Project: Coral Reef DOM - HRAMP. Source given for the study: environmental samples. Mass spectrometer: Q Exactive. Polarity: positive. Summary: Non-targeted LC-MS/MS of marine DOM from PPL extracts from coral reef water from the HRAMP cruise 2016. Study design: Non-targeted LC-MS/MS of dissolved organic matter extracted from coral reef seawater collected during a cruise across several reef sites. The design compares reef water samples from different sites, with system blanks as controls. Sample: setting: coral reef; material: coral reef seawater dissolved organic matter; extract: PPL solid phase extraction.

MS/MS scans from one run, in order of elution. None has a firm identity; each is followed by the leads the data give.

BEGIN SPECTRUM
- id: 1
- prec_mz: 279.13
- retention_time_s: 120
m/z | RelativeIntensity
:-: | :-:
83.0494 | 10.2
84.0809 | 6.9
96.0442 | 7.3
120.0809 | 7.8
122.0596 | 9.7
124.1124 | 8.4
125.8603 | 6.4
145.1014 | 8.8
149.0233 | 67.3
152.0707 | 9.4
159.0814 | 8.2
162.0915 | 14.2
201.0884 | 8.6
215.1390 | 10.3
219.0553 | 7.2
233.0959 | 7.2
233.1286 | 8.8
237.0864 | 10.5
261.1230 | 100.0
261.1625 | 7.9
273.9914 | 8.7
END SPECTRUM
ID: Fragments with one fitting formula: 152.0707 C8H10NO2+, 124.1124 C8H14N+, 120.0809 C8H10N+, 96.0442 C5H6NO+, 84.0809 C5H10N+, 83.0494 C5H7O+.

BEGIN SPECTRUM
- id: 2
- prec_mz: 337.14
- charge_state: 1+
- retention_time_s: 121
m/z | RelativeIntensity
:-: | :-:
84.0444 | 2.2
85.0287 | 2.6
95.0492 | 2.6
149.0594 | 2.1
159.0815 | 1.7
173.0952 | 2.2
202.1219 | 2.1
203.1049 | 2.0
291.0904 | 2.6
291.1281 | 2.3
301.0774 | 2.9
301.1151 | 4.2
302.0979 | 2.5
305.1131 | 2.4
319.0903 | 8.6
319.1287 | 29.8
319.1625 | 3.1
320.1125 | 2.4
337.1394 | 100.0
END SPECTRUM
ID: Fragments with one fitting formula: 95.0492 C6H7O+, 85.0287 C4H5O2+, 84.0444 C4H6NO+.

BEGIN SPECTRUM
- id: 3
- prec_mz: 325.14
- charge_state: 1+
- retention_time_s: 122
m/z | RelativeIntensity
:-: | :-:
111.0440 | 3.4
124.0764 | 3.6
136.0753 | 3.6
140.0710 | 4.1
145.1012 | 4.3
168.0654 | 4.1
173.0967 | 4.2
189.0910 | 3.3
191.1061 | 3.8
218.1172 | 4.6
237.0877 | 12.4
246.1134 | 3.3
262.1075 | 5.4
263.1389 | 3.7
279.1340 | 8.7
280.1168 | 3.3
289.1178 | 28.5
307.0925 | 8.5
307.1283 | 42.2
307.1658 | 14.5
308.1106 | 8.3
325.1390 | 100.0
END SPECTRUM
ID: Fragments with one fitting formula: 168.0654 C8H10NO3+, 145.1012 C11H13+, 140.0710 C7H10NO2+, 124.0764 C7H10NO+, 111.0440 C6H7O2+.

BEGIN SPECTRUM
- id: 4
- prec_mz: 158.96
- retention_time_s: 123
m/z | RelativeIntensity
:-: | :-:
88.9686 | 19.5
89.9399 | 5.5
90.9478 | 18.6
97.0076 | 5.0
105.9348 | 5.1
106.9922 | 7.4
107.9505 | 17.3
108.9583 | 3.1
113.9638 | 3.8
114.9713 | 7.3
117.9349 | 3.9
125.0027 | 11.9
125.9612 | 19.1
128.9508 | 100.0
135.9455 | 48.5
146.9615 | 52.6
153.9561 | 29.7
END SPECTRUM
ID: Likely inorganic or metal-containing ion. Estimated probability 0.80.

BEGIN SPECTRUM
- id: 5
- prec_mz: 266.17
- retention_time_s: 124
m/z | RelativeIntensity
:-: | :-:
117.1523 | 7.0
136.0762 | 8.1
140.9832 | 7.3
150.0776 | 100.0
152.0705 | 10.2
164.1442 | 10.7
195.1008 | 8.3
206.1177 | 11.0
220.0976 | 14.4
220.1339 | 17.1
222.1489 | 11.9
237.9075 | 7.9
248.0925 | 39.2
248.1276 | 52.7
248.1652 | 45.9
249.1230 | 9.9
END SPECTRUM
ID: Unassigned.

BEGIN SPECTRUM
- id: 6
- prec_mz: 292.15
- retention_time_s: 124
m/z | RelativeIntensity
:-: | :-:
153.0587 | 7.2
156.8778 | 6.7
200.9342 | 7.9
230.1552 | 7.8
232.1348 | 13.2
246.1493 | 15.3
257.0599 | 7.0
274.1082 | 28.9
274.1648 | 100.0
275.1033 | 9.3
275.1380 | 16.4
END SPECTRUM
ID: Probably not a sample metabolite as such: calcium adduct ion, CaC11H28N2O2S+. Estimated probability 0.55.

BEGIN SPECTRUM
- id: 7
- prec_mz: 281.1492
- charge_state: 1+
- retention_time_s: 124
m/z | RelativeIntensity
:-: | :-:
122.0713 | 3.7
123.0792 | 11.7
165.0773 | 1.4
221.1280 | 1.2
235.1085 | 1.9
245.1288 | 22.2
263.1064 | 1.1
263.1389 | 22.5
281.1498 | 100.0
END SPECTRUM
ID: Fragments with one fitting formula: 122.0713 C6H8N3+.

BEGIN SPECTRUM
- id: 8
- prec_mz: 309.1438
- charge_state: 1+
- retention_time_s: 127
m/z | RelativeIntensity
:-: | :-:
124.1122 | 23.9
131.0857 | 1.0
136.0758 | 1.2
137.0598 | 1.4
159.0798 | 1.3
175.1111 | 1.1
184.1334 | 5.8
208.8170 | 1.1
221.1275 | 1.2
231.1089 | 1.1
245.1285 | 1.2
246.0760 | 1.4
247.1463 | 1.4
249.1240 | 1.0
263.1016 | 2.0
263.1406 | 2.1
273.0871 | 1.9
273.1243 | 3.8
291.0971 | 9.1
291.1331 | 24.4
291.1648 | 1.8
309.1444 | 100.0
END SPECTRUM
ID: Fragments with one fitting formula: 124.1122 C8H14N+.
